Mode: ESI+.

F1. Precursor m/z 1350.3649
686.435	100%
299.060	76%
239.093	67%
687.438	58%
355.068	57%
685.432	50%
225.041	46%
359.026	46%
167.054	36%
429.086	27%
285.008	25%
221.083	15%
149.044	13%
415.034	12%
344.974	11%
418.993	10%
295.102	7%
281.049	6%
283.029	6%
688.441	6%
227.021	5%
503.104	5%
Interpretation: Reads as siloxane background ion. This scan alone may not settle the call. tR 841 s.

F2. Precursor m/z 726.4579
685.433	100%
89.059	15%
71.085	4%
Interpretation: By mass alone: 89.059 C4H9O2+. Ranked ion formulas (unconfirmed): C35H68NO14+, score 0.27. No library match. tR 841 s.

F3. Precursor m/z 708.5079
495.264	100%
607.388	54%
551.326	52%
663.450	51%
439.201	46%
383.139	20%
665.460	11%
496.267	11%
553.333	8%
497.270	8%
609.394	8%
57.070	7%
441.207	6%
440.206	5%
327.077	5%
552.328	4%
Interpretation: Mass differences fit C2H7N to 663.450. By mass alone: 57.070 C4H9+. Ranked ion formulas (unconfirmed): C44H71NO4P+, score 0.16. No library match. tR 844 s.

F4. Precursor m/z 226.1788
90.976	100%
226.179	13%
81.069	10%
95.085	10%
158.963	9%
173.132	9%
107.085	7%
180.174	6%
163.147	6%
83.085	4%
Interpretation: Ion formula probably C13H24NO2+. Much of the strong signal is not assigned to this ion. tR 828 s.

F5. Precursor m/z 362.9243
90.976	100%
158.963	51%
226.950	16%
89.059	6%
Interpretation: Reads as salt cluster ion (C5H5O10Na6+). tR 856 s.

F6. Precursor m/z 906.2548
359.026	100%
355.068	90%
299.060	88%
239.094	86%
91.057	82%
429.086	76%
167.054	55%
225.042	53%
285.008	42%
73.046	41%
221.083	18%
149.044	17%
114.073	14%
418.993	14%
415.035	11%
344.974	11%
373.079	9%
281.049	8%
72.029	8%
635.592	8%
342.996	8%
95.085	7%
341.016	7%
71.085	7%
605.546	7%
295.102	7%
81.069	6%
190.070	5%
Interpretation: Reads as siloxane background ion. tR 860 s.

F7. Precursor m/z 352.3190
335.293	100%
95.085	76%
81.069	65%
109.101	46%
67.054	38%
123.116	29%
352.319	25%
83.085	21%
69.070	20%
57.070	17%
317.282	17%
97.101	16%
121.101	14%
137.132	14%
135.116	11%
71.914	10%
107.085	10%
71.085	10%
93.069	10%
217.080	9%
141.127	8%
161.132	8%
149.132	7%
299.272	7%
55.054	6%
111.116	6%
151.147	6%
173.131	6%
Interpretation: Tentatively the lipid FA 22:3 (C22H38O2, [M+NH4]+). tR 849 s.
Annotated peaks: 352.319 C22H42NO2+ precursor; 335.293 C22H39O2+ loss of NH3; 317.282 C22H37O+ loss of H2O + NH3; 299.272 C22H35+ loss of 2 H2O + NH3; 173.131 C13H17+; 161.132 C12H17+; 151.147 C11H19+; 149.132 C11H17+; 141.127 C9H17O+; 137.132 C10H17+; 135.116 C10H15+; 123.116 C9H15+; 121.101 C9H13+; 111.116 C8H15+; 109.101 C8H13+; 107.085 C8H11+; 97.101 C7H13+; 95.085 C7H11+; 93.069 C7H9+; 83.085 C6H11+; 81.069 C6H9+; 71.085 C5H11+; 69.070 C5H9+; 67.054 C5H7+; 57.070 C4H9+; 55.054 C4H7+

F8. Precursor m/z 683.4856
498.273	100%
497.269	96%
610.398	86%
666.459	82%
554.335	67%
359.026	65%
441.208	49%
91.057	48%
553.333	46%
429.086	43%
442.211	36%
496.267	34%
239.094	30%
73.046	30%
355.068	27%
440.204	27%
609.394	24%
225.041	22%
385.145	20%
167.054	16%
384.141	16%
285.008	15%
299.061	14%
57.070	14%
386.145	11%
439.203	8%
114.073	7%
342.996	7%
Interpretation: Mass differences fit NH3 to 666.459. By mass alone: 57.070 C4H9+. No formula scored well. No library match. tR 841 s.

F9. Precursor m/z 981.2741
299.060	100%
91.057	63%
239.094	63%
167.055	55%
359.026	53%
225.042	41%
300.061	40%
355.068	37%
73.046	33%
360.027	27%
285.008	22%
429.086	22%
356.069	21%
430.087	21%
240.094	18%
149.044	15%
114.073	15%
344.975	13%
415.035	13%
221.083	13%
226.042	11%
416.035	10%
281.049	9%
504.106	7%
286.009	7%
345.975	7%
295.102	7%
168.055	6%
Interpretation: Reads as siloxane background ion. tR 831 s.

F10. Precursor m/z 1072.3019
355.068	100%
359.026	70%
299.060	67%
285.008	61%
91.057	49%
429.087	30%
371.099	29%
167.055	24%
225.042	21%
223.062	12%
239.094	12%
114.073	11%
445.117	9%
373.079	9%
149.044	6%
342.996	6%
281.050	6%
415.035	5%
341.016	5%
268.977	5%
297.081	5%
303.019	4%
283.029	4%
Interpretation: Reads as siloxane background ion. tR 832 s.

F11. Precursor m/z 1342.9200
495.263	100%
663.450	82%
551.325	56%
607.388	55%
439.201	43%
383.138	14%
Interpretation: The ion is C84H130NO8P2+. This ion alone may not settle the call. Much of the strong signal is not assigned to this ion. tR 841 s.

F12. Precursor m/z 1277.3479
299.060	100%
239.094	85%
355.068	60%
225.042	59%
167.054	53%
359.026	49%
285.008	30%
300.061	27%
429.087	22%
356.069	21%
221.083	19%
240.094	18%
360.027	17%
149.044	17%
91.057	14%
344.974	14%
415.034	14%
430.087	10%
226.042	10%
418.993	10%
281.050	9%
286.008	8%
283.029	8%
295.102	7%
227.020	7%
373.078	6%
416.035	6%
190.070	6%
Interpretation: Reads as siloxane background ion. tR 854 s.

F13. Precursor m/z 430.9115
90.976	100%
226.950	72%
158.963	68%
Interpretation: Reads as salt cluster ion (C6H6O12Na7+). tR 857 s.

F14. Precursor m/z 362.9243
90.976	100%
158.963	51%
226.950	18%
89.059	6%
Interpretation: Reads as salt cluster ion (C5H5O10Na6+). tR 833 s.

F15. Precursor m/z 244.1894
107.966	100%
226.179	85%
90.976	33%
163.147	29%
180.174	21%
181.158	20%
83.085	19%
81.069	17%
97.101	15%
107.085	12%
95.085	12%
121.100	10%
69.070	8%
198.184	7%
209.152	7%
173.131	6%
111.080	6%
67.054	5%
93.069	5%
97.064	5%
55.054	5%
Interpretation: Ion C13H26NO3+, likely [M+H]+ of C13H25NO3; structure open. tR 836 s.
Ranked candidates for C13H25NO3 [M+H]+: 13-amino-13-oxotridecanoic acid, NC(=O)CCCCCCCCCCCC(=O)O (in silico) (12%); something else (88%)
Annotated peaks: 226.179 C13H24NO2+ loss of H2O; 209.152 C13H21O2+ loss of H2O + NH3; 198.184 C12H24NO+ loss of CH2O2; 181.158 C12H21O+ loss of CH5NO2; 180.174 C12H22N+ loss of CH2O2 + H2O; 173.131 C13H17+ loss of H9NO3; 163.147 C12H19+ loss of CH7NO3; 121.100 C9H13+; 111.080 C7H11O+; 107.085 C8H11+; 97.101 C7H13+; 97.064 C6H9O+; 95.085 C7H11+; 93.069 C7H9+; 83.085 C6H11+; 81.069 C6H9+; 69.070 C5H9+; 67.054 C5H7+; 55.054 C4H7+

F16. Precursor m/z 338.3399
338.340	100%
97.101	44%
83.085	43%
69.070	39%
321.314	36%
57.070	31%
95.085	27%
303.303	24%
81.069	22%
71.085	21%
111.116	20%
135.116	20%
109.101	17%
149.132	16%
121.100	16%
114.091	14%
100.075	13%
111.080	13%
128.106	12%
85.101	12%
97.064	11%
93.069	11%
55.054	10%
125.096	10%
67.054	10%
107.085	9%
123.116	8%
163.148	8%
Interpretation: Ion C22H44NO+, likely [M+H]+ of C22H43NO; structure open. Likely class: Fatty Acyls. tR 857 s.
Annotated peaks: 338.340 C22H44NO+ precursor; 321.314 C22H41O+ loss of NH3; 303.303 C22H39+ loss of H2O + NH3; 163.148 C12H19+; 149.132 C11H17+; 135.116 C10H15+; 128.106 C7H14NO+; 125.096 C8H13O+; 123.116 C9H15+; 121.100 C9H13+; 114.091 C6H12NO+; 111.116 C8H15+; 111.080 C7H11O+; 109.101 C8H13+; 107.085 C8H11+; 100.075 C5H10NO+; 97.101 C7H13+; 97.064 C6H9O+; 95.085 C7H11+; 93.069 C7H9+; 85.101 C6H13+; 83.085 C6H11+; 81.069 C6H9+; 71.085 C5H11+; 69.070 C5H9+; 67.054 C5H7+; 57.070 C4H9+; 55.054 C4H7+

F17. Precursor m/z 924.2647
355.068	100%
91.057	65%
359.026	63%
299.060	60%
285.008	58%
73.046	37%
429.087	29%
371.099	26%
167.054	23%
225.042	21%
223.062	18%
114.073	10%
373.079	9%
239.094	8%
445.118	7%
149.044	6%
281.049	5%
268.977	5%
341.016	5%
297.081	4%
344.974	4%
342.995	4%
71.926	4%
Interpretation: Reads as siloxane background ion. tR 831 s.

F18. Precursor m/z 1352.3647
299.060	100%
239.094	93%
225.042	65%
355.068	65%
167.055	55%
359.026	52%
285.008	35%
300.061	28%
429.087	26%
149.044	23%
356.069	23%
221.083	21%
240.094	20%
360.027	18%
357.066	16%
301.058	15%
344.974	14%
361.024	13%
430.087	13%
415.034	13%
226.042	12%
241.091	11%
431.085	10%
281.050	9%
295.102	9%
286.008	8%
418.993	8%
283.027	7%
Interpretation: Reads as siloxane background ion. tR 828 s.

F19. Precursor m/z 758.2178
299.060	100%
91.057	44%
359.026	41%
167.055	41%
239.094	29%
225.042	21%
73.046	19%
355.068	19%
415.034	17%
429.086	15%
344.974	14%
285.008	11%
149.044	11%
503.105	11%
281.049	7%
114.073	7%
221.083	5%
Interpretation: Reads as siloxane background ion. tR 848 s.

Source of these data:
Source given for the study: environmental samples
Preparation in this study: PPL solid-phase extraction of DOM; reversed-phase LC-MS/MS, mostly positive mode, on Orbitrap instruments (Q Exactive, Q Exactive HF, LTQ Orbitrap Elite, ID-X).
Method: laboratory 30
Extract: PPL solid-phase extraction
Material: algae extract 5% in marine DOM
Study: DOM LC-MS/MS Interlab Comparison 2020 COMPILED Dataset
